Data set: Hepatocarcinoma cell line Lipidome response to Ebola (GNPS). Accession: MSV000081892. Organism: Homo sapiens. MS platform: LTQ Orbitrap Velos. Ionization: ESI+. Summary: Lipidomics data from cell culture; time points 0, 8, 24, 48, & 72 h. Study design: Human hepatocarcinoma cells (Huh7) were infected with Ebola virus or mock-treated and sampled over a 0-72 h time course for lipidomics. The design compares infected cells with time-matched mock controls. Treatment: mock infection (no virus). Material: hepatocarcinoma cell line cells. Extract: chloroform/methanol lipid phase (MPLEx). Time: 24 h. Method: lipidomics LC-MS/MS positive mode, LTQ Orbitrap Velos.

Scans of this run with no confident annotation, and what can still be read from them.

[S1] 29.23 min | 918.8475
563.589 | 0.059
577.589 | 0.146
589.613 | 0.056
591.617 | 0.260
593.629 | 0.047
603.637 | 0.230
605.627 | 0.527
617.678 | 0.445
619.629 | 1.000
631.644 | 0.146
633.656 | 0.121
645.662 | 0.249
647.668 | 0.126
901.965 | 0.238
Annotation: Ion formula C58H112NO6+; adduct and structure open. This scan alone may not settle the call.

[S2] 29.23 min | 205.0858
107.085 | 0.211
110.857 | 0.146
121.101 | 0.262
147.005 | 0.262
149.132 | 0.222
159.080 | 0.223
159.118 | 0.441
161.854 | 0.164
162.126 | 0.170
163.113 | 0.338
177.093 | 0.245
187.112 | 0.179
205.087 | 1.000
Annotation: Tentative composition C12H13O3+.

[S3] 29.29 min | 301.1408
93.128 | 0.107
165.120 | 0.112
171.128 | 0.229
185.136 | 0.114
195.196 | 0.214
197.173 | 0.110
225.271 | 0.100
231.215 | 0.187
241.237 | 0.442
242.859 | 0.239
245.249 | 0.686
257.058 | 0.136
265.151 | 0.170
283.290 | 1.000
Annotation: Tentative composition C16H22NaO4+. This scan alone may not settle the call.

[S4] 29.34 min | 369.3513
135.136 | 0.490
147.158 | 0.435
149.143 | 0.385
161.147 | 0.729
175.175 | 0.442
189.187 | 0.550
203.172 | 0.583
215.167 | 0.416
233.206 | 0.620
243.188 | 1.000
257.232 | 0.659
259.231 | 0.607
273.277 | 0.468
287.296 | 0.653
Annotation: Ion formula C27H45+; adduct and structure open. This scan alone may not settle the call. Much of the strong signal is not assigned to this ion.

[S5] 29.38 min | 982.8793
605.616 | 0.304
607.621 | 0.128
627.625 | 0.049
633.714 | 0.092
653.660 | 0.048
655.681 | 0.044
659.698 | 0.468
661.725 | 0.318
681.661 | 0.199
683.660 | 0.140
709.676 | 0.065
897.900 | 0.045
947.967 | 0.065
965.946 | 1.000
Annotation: Tentative composition C63H116NO6+.

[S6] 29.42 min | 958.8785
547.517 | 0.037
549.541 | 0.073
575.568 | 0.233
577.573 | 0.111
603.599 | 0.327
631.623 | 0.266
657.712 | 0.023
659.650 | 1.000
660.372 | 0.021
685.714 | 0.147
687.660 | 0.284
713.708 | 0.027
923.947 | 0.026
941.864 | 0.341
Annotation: Tentative composition C61H116NO6+.

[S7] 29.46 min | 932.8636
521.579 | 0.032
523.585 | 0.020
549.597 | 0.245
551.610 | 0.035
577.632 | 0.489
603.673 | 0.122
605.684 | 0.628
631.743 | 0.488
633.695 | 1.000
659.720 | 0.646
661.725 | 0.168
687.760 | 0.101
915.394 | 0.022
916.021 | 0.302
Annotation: Tentative composition C59H114NO6+. This scan alone may not settle the call.

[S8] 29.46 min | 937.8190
577.520 | 0.038 (C37H69O4+)
599.503 | 0.043
605.552 | 0.053 (C39H73O4+)
627.534 | 0.056
631.567 | 0.038 (C41H75O4+)
633.583 | 0.084 (C41H77O4+)
634.588 | 0.032
653.549 | 0.043 (C41H74NaO4+)
655.565 | 0.089
656.569 | 0.033
659.599 | 0.045 (C43H79O4+)
681.581 | 0.057 (C43H78NaO4+)
682.584 | 0.024
937.822 | 1.000 (C59H110NaO6+ (precursor))
Annotation: Likely formula C59H110O6 ([M+Na]+, ion C59H110NaO6+). Likely class: Glycerolipids.
